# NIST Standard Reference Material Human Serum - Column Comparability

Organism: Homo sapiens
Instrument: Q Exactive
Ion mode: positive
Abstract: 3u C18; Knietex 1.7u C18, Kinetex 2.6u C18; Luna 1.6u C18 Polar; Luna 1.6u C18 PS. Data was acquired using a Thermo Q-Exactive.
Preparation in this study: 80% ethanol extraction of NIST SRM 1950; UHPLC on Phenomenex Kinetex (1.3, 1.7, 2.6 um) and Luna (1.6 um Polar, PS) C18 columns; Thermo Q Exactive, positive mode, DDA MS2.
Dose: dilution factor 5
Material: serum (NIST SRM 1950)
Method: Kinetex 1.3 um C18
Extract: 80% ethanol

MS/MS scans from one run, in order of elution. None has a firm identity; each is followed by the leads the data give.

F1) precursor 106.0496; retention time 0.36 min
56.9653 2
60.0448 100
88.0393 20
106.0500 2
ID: Likely SERINE, NC(CO)C(=O)O (C3H7NO3, [M+H]+). Class: Carboxylic acids and derivatives.
Structure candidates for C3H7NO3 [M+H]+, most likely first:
SERINE, NC(CO)C(=O)O (0.84)
something else (0.16)
Annotated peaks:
106.0500 = precursor
88.0393 = C3H6NO2+ loss of H2O
60.0448 = C2H6NO+ loss of CH2O2

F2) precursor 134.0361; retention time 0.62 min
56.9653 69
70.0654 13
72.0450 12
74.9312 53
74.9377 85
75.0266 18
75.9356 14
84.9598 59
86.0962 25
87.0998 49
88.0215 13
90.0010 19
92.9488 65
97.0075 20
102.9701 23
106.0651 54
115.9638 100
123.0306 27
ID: Unassigned.

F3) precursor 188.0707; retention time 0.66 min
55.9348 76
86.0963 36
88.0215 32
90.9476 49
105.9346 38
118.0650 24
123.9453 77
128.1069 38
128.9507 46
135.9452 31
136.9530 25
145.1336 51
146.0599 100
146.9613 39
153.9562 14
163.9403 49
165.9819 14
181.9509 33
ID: Ion formula probably C11H10NO2+. Much of the strong signal is not assigned to this ion.

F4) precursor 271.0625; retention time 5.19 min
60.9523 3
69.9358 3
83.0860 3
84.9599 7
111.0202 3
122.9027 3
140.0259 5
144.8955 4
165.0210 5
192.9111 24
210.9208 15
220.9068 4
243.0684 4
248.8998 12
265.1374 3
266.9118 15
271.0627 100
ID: Neutral losses: CO to 243.0684.

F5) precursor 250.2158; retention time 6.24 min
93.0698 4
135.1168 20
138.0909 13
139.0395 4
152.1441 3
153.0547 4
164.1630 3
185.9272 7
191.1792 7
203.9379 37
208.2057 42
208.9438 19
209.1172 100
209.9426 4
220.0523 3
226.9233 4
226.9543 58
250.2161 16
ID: Composition C16H28NO+; not identified further. This scan alone may not settle the call. Much of the strong signal is not assigned to this ion.

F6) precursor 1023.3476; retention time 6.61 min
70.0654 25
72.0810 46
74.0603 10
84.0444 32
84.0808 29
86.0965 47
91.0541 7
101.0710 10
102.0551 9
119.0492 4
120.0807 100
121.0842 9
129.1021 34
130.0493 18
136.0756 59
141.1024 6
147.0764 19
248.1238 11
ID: No confident match or formula.

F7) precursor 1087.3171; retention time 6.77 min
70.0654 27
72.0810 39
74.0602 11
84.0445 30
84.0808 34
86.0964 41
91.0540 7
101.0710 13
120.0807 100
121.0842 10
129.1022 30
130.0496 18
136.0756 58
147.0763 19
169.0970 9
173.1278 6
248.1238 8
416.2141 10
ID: No confident match or formula.

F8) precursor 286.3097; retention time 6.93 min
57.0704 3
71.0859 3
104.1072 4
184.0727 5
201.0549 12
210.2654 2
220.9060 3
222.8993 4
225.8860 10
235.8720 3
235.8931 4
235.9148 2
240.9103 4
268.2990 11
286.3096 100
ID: Neutral losses: H2O to 268.2990.

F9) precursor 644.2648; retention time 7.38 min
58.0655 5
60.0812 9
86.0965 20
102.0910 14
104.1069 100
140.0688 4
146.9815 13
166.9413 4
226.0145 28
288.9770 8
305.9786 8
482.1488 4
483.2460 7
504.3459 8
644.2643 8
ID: No confident match or formula.

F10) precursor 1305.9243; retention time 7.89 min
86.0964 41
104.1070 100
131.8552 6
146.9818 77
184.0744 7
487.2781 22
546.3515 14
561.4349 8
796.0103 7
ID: Unknown.

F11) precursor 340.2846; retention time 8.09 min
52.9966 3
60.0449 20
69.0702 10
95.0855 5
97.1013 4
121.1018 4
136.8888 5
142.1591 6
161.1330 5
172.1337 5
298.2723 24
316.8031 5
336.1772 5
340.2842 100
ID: Composition C20H38NO3+; not identified further.
Structure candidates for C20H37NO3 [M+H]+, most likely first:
2-acetamidooctadec-9-enoic acid, CCCCCCCCC=CCCCCCCC(NC(C)=O)C(=O)O (0.12)
[(2S,3R)-2-acetamidohexadec-15-en-3-yl] acetate, C=CCCCCCCCCCCCC(OC(C)=O)C(C)NC(C)=O (0.08)
something else (0.80)
Annotated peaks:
340.2842 = precursor
172.1337 = C9H18NO2+
161.1330 = C12H17+
142.1591 = C9H20N+
121.1018 = C9H13+
97.1013 = C7H13+
95.0855 = C7H11+
69.0702 = C5H9+
60.0449 = C2H6NO+

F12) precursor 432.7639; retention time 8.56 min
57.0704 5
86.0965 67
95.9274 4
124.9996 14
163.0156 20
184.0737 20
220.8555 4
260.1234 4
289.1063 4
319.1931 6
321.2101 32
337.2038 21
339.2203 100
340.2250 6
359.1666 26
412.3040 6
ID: Unassigned.

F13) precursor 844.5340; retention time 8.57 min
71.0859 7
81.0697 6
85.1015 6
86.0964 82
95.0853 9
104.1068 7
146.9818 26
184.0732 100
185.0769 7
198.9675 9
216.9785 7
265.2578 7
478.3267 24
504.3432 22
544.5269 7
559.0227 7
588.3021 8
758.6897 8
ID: Unassigned.

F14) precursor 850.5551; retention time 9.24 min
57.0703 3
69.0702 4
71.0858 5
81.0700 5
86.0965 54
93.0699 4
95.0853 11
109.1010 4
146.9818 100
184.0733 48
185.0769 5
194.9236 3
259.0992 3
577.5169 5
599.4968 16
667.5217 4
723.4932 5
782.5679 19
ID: Not annotated.

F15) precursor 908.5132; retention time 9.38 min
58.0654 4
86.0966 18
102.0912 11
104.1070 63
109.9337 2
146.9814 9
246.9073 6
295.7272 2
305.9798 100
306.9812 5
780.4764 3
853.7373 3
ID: Not annotated.

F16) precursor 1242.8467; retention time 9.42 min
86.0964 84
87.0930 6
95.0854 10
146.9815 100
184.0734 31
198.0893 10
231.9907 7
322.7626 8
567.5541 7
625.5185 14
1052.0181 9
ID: No confident match or formula.

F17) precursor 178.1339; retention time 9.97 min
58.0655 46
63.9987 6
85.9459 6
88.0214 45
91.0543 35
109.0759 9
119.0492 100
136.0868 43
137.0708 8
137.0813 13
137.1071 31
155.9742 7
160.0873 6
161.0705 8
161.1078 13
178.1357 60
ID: Ion formula probably C10H16N3+. Another ion of the same compound would help confirm this.
Annotated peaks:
178.1357 = precursor
161.1078 = C10H13N2+ loss of NH3
137.1071 = C8H13N2+ loss of C2H3N
136.0868 = C7H10N3+ loss of C3H6
109.0759 = C6H9N2+ loss of C4H7N
91.0543 = C7H7+ loss of C3H9N3
58.0655 = C3H8N+

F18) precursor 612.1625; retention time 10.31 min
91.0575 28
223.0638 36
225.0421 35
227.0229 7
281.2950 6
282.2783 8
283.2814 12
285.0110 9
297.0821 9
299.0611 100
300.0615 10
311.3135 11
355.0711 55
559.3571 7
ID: Reads as siloxane background ion.

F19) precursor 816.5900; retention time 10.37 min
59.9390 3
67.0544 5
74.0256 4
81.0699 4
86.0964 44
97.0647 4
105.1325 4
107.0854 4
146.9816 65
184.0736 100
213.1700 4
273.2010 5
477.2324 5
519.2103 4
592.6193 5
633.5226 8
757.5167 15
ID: Ion formula probably C46H84NNaO7P+. Class: Glycerophospholipids.
Annotated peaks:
757.5167 = C43H75NaO7P+ loss of C3H9N
146.9816 = C2H5NaO4P+
107.0854 = C8H11+
97.0647 = C6H9O+
86.0964 = C5H12N+
67.0544 = C5H7+

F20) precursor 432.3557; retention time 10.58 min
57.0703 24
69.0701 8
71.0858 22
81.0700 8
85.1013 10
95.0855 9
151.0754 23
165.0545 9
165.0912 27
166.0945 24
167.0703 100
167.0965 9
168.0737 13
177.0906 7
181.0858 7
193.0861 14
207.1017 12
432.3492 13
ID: No annotation.

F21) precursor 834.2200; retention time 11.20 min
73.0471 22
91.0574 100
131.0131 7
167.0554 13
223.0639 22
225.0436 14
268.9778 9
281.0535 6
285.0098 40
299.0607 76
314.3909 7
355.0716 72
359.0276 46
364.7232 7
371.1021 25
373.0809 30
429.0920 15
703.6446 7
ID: Reads as siloxane background ion.

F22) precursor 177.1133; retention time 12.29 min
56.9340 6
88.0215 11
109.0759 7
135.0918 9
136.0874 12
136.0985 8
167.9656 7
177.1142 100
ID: Ion formula probably C9H13N4+.
Annotated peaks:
177.1142 = precursor
136.0985 = C8H12N2+•
136.0874 = C7H10N3+ loss of C2H3N
135.0918 = C8H11N2+ loss of CH2N2
109.0759 = C6H9N2+ loss of C3H4N2

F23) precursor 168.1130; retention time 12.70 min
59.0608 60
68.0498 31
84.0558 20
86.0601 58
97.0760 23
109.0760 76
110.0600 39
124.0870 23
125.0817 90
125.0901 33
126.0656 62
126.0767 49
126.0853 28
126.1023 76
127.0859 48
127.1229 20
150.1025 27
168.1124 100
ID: Composition C8H14N3O+; not identified further.
Annotated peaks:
168.1124 = precursor
150.1025 = C8H12N3+ loss of H2O
127.0859 = C6H11N2O+ loss of C2H3N
126.1023 = C6H12N3+ loss of C2H2O
126.0656 = C5H8N3O+ loss of C3H6
124.0870 = C6H10N3+ loss of C2H4O
110.0600 = C6H8NO+ loss of C2H6N2
109.0760 = C6H9N2+ loss of C2H5NO
97.0760 = C5H9N2+ loss of C3H5NO
86.0601 = C4H8NO+ loss of C4H6N2
84.0558 = C3H6N3+ loss of C5H8O
68.0498 = C4H6N+
59.0608 = C2H7N2+

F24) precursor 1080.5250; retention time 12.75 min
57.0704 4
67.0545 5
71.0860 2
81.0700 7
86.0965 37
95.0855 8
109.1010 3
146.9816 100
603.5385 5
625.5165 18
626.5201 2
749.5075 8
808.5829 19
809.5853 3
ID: Unknown.

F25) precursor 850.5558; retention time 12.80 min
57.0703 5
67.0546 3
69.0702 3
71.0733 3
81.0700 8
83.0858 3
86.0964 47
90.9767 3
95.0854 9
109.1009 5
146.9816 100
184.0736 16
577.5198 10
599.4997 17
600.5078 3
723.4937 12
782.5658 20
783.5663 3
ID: No annotation.

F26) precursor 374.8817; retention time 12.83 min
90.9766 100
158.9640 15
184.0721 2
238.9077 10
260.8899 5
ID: Reads as inorganic or metal-containing ion.

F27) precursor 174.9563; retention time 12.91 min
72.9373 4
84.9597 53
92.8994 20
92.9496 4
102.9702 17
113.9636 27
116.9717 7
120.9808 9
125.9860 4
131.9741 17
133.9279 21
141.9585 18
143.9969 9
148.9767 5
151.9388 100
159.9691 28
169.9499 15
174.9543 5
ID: Reads as inorganic or metal-containing ion.
